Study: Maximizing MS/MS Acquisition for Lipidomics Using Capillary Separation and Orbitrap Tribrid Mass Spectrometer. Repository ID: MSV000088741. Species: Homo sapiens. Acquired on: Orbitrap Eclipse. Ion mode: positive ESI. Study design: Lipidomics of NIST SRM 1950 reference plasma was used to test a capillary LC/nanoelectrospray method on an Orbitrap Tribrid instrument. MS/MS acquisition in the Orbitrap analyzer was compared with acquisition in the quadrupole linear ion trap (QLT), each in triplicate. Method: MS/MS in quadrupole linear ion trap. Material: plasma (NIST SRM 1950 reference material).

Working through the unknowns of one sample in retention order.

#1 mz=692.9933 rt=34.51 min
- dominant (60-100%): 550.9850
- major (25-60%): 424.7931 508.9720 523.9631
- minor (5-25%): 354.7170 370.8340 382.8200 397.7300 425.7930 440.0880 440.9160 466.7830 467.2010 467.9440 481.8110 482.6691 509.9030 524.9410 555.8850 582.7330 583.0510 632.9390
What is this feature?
Likely inorganic or metal-containing ion.

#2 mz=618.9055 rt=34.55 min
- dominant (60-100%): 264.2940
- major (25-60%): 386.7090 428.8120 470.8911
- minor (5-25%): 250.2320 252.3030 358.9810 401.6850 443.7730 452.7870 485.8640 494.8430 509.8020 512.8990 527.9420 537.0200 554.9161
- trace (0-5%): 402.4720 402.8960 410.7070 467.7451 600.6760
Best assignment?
Likely inorganic or metal-containing ion.

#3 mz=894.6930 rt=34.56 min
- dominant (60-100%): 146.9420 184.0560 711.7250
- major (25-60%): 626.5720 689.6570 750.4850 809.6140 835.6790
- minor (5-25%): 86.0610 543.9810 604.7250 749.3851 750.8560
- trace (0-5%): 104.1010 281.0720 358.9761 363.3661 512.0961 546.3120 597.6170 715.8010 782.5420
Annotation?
Likely the lipid PC 42:1 (C50H98NO8P, [M+Na]+). Another ion of the same compound would help confirm this.
Fragment ions: m/z 597.6170 C39H81O3+; m/z 626.5720 C38H76NO5+; m/z 711.7250 C49H93NO+•

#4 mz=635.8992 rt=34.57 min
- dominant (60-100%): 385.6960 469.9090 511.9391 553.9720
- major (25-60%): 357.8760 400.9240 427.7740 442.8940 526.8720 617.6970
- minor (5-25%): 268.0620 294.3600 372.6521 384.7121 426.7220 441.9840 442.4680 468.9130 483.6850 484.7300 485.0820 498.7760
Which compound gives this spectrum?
Likely inorganic or metal-containing ion.

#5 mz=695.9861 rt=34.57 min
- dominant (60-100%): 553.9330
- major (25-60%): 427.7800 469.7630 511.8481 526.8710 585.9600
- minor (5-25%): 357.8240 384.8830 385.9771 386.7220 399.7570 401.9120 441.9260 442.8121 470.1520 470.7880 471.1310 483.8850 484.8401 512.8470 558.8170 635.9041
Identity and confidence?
Likely inorganic or metal-containing ion.

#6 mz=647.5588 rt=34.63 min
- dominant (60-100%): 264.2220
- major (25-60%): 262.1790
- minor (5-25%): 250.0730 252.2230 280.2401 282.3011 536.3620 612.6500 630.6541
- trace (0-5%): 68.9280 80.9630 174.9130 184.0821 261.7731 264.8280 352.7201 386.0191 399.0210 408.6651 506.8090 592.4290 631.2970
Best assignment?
Best ion formula, uncertain: C39H76NaO5+. Another ion of the same compound would help confirm this. Much of the strong signal is not assigned to this ion.

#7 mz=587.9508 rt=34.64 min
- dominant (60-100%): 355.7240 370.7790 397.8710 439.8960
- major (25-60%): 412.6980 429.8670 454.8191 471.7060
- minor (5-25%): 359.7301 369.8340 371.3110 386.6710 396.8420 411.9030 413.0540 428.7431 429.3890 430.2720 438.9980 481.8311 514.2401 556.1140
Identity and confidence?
Likely inorganic or metal-containing ion.

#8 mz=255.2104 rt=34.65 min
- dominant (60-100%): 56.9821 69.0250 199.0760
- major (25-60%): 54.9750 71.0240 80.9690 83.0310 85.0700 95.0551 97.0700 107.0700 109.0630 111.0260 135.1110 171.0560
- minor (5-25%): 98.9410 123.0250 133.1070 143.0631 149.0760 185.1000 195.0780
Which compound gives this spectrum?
No confident formula. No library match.
